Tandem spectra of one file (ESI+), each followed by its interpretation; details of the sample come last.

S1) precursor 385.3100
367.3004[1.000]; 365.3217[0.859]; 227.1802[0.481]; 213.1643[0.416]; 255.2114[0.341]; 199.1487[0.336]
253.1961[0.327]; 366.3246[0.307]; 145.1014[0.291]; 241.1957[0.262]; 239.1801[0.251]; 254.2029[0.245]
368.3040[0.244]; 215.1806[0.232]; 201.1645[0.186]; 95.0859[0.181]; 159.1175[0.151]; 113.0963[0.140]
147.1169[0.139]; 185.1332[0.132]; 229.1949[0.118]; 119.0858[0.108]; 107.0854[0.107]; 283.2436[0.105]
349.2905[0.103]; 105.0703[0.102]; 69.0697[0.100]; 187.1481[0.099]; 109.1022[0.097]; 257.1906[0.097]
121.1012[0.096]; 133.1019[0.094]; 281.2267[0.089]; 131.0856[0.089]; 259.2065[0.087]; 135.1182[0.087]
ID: Ion C26H41O2+, likely [M+H-2H2O]+ of C26H44O4; structure open. Likely class: Steroids and steroid derivatives. RT = 1302 s.
Peak assignments: 69.0697: C5H9+; 95.0859: C7H11+; 105.0703: C8H9+; 107.0854: C8H11+; 109.1022: C8H13+; 113.0963: C7H13O+; 119.0858: C9H11+; 121.1012: C9H13+; 131.0856: C10H11+; 133.1019: C10H13+; 145.1014: C11H13+; 147.1169: C11H15+; 159.1175: C12H15+; 185.1332: C14H17+; 187.1481: C14H19+; 199.1487: C15H19+; 201.1645: C15H21+; 213.1643: C16H21+; 215.1806: C16H23+; 227.1802: C17H23+; 229.1949: C17H25+; 239.1801: C18H23+; 241.1957: C18H25+; 253.1961: C19H25+; 254.2029: C19H26+•; 255.2114: C19H27+; 257.1906: C18H25O+; 259.2065: C18H27O+; 281.2267: C21H29+; 283.2436: C21H31+; 349.2905: C26H37+ (loss of 2 H2O); 367.3004: C26H39O+ (loss of H2O)
Chance of each structure for C26H44O4 [M+H-2H2O]+: CCC(=O)CCC(C)C1CCC2C3C(O)CC4CC(O)CCC4(C)C3CC(O)C12C, p=0.06; CC(=O)CCCC(C)C1CCC2C3C(O)CC4CC(O)CCC4(C)C3CC(O)C12C (in silico), p=0.04; other, p=0.90

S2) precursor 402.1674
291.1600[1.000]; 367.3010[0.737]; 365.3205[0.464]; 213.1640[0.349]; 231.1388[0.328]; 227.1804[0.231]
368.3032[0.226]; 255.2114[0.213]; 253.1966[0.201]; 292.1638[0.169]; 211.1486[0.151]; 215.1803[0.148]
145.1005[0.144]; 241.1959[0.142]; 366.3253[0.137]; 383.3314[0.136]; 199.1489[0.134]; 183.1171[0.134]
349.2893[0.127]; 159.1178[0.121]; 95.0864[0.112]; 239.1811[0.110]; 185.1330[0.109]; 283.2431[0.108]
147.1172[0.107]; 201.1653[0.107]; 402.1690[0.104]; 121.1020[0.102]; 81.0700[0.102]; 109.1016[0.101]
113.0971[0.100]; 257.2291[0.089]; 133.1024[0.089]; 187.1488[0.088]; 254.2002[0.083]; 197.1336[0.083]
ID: By mass alone: 159.1178 C12H15+, 147.1172 C11H15+, 121.1020 C9H13+, 109.1016 C8H13+, 81.0700 C6H9+. No formula scored well. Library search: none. RT = 1304 s

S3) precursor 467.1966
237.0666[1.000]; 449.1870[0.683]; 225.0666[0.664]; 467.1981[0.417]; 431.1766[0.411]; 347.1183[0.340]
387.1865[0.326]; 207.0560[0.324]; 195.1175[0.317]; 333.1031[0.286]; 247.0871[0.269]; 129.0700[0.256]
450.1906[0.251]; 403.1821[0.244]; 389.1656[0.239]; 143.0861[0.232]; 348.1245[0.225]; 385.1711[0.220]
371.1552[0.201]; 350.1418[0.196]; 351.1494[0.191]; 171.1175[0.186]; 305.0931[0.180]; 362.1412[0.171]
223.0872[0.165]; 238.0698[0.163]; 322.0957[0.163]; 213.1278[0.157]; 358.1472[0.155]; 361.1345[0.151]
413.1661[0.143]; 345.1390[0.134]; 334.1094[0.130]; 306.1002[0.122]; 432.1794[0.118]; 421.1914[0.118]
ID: Precursor loses H2O to 449.1870, 2 H2O to 431.1766, 3 H2O to 413.1661, CH2O2 + H2O to 403.1821. Tentative formulas, best first: C29H27N2O4+ 0.86. Top candidate: [M+H]+ of C29H26N2O4. Assuming C29H27N2O4+: assigned ions: 449.1870 C29H25N2O3+, 431.1766 C29H23N2O2+, 421.1914 C28H25N2O2+, 413.1661 C29H21N2O+, 403.1821 C28H23N2O+, 389.1656 C27H21N2O+, 387.1865 C28H23N2+, 385.1711 C28H21N2+, 371.1552 C27H19N2+, 361.1345 C25H17N2O+, 351.1494 C24H19N2O+, 348.1245 C21H18NO4+, 347.1183 C24H15N2O+, 345.1390 C25H17N2+, 333.1031 C23H13N2O+, 305.0931 C18H13N2O3+, 247.0871 C16H11N2O+, 237.0666 C14H9N2O2+, 225.0666 C13H9N2O2+, 223.0872 C14H11N2O+, 213.1278 C15H17O+, 207.0560 C13H7N2O+, 195.1175 C15H15+, 171.1175 C13H15+, 143.0861 C11H11+, 129.0700 C10H9+. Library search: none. RT = 1306 s

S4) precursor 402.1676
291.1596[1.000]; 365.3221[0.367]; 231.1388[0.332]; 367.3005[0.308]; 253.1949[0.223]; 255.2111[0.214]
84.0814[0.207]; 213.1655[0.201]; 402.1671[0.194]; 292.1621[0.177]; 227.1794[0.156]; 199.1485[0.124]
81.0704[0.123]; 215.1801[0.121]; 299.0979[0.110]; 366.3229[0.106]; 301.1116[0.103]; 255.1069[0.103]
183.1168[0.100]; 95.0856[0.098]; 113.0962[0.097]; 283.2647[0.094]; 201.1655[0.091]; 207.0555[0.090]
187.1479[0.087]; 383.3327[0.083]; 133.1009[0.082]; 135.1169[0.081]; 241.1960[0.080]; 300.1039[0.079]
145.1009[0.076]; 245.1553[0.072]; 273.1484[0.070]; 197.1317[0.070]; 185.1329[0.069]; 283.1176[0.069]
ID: By mass alone: 145.1009 C11H13+, 135.1169 C10H15+, 133.1009 C10H13+, 113.0962 C7H13O+, 95.0856 C7H11+, 84.0814 C5H10N+, 81.0704 C6H9+. No formula scored well. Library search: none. RT = 1307 s

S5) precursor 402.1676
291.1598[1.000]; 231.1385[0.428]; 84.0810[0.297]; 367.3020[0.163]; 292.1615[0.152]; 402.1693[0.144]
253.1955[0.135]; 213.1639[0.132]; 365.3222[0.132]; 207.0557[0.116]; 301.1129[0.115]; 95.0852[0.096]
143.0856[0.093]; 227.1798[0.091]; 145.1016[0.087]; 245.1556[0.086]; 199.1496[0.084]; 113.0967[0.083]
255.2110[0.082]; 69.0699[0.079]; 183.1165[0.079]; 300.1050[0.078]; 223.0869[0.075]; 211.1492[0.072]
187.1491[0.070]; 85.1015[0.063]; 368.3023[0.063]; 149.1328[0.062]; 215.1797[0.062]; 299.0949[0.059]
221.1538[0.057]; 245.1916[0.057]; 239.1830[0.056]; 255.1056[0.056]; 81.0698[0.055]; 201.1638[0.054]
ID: By mass alone: 149.1328 C11H17+, 145.1016 C11H13+, 143.0856 C11H11+, 113.0967 C7H13O+, 95.0852 C7H11+, 85.1015 C6H13+, 84.0810 C5H10N+, 81.0698 C6H9+, 69.0699 C5H9+. No formula scored well. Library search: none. RT = 1308 s

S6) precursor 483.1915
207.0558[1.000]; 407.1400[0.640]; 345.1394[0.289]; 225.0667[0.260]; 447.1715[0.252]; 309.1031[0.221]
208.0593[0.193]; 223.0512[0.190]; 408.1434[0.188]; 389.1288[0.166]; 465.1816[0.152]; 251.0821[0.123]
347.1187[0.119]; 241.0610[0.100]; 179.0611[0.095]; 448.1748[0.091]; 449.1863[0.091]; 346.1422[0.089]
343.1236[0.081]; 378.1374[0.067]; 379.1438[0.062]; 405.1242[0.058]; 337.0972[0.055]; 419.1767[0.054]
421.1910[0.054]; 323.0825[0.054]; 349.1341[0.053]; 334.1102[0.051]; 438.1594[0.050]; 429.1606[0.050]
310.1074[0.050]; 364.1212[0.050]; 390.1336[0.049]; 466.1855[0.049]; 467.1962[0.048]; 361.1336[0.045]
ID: Precursor loses H2O to 465.1816, 2 H2O to 447.1715. No formula scored well. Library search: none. RT = 1309 s

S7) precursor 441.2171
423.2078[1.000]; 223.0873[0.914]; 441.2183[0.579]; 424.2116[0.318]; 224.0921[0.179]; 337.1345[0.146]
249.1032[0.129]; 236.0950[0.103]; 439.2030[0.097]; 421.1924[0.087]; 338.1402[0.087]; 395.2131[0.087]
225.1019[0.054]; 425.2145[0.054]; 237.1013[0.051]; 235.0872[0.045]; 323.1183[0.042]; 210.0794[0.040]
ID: Ion C28H29N2O3+, likely [M+H]+ of C28H28N2O3; structure open. RT = 1314 s.
Peak assignments: 223.0873: C14H11N2O+; 225.1019: C14H13N2O+; 235.0872: C15H11N2O+; 236.0950: C15H12N2O+•; 249.1032: C16H13N2O+; 323.1183: C22H15N2O+; 337.1345: C23H17N2O+; 395.2131: C27H27N2O+ (loss of CH2O2); 423.2078: C28H27N2O2+ (loss of H2O); 441.2183: precursor

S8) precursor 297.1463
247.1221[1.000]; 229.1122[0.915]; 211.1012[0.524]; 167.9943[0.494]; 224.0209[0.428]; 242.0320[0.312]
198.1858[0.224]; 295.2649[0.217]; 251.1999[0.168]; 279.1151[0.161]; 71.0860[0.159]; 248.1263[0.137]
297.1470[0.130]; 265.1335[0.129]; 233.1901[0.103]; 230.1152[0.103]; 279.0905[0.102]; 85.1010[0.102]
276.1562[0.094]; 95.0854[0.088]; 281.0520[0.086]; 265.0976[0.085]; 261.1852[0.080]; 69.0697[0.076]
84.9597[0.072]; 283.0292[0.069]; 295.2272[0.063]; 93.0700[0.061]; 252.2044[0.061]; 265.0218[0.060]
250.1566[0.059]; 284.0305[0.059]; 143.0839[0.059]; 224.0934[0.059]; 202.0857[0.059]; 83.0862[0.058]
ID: By mass alone: 95.0854 C7H11+, 93.0700 C7H9+, 85.1010 C6H13+, 83.0862 C6H11+, 71.0860 C5H11+, 69.0697 C5H9+. No formula scored well. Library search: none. RT = 1314 s

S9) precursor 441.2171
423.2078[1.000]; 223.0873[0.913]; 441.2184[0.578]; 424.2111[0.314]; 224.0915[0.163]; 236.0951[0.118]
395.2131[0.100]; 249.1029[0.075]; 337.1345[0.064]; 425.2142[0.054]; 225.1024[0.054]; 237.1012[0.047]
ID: Ion C28H29N2O3+, likely [M+H]+ of C28H28N2O3; structure open. RT = 1317 s.
Peak assignments: 223.0873: C14H11N2O+; 225.1024: C14H13N2O+; 236.0951: C15H12N2O+•; 249.1029: C16H13N2O+; 337.1345: C23H17N2O+; 395.2131: C27H27N2O+ (loss of CH2O2); 423.2078: C28H27N2O2+ (loss of H2O); 441.2184: precursor

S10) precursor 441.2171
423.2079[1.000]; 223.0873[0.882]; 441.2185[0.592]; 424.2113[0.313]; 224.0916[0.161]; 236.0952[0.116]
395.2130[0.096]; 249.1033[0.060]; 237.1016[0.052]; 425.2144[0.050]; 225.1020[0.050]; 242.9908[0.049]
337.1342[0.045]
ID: Ion C28H29N2O3+, likely [M+H]+ of C28H28N2O3; structure open. RT = 1319 s.
Peak assignments: 223.0873: C14H11N2O+; 225.1020: C14H13N2O+; 236.0952: C15H12N2O+•; 249.1033: C16H13N2O+; 337.1342: C23H17N2O+; 395.2130: C27H27N2O+ (loss of CH2O2); 423.2079: C28H27N2O2+ (loss of H2O); 441.2185: precursor

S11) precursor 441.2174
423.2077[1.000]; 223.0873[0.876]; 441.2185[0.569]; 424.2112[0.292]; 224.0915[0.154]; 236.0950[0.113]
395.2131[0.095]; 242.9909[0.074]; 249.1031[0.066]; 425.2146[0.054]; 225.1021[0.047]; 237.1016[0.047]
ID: Ion C28H29N2O3+, likely [M+H]+ of C28H28N2O3; structure open. RT = 1321 s.
Peak assignments: 223.0873: C14H11N2O+; 225.1021: C14H13N2O+; 236.0950: C15H12N2O+•; 249.1031: C16H13N2O+; 395.2131: C27H27N2O+ (loss of CH2O2); 423.2077: C28H27N2O2+ (loss of H2O); 441.2185: precursor

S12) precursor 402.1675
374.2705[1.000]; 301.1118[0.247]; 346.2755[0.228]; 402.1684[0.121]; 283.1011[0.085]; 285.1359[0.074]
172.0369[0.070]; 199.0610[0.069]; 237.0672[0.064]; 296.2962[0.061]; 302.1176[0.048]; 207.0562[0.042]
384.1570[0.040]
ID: Best ion formula, uncertain: C23H25NNaO4+. Another ion of the same compound would help confirm this. Much of the strong signal is not assigned to this ion. RT = 1330 s

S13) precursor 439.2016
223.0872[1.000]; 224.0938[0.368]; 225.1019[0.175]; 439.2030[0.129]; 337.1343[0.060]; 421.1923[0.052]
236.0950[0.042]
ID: Best ion formula, uncertain: C28H27N2O3+. RT = 1330 s.
Peak assignments: 223.0872: C14H11N2O+; 225.1019: C14H13N2O+; 337.1343: C23H17N2O+; 421.1923: C28H25N2O2+ (loss of H2O); 439.2030: precursor

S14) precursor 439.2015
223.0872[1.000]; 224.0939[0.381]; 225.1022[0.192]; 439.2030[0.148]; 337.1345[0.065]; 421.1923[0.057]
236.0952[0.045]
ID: Best ion formula, uncertain: C28H27N2O3+. RT = 1331 s.
Peak assignments: 223.0872: C14H11N2O+; 225.1022: C14H13N2O+; 337.1345: C23H17N2O+; 421.1923: C28H25N2O2+ (loss of H2O); 439.2030: precursor

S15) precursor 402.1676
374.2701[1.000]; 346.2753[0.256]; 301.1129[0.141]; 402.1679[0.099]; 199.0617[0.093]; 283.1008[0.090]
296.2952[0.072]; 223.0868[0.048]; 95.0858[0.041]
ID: Best ion formula, uncertain: C23H25NNaO4+. Another ion of the same compound would help confirm this. Much of the strong signal is not assigned to this ion. RT = 1331 s

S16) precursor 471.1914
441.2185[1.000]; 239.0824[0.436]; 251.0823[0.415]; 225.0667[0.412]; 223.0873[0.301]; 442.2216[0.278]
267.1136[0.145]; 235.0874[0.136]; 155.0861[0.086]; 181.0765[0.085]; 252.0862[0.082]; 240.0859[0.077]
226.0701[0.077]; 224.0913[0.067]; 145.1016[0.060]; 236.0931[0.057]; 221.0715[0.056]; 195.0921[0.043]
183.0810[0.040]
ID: By mass alone: 155.0861 C12H11+, 145.1016 C11H13+. No formula scored well. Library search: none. RT = 1332 s

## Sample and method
Organism or sample type: Pseudomonas aurantiaca
Instrument: maXis
Preparation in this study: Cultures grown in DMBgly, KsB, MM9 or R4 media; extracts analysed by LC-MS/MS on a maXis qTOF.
Sample: strain: PB-St2; medium: KsB
Study: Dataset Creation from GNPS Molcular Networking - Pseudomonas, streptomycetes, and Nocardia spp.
